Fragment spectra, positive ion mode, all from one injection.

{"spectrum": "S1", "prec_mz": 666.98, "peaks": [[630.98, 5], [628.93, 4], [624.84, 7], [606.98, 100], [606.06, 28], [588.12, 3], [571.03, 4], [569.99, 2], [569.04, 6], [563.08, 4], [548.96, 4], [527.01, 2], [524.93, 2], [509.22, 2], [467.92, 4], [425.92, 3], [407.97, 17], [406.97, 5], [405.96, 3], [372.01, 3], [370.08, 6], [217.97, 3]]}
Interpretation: Likely inorganic or metal-containing ion. tR 8.4 min.

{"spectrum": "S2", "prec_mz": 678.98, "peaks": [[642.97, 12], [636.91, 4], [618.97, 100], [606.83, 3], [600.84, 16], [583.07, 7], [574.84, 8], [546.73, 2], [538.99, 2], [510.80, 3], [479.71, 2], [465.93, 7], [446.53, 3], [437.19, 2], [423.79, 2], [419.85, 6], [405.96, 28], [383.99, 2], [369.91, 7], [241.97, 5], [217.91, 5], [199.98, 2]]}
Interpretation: Likely inorganic or metal-containing ion. tR 9.8 min.

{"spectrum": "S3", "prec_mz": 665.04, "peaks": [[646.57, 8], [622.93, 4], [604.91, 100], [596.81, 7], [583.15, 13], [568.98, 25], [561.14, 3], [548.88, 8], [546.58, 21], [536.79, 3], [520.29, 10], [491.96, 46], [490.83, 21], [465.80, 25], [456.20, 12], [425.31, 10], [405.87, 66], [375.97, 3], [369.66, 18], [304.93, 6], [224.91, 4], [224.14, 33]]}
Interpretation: Likely inorganic or metal-containing ion. tR 10.4 min.

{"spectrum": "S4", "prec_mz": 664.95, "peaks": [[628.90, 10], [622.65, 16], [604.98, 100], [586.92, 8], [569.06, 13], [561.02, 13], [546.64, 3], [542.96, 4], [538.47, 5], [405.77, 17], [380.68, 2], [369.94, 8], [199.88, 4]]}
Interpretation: Likely inorganic or metal-containing ion. tR 12.2 min.

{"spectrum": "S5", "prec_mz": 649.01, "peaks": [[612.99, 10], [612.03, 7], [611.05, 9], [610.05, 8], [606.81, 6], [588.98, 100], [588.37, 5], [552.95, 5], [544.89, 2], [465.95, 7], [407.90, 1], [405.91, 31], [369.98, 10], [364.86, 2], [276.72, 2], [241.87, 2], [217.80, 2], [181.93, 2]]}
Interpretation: Likely inorganic or metal-containing ion. tR 12.4 min.

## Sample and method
Source: Moorea producens
Medium: SW-BG11
Strain: JHB
Treatment: none (control medium)
Material: crude extract of filaments
Extract: dichloromethane/methanol 2:1, dissolved in acetonitrile
Method: LCQ Advantage, LC-MS
Title: Moorea producens JHB Metabolome
Accession: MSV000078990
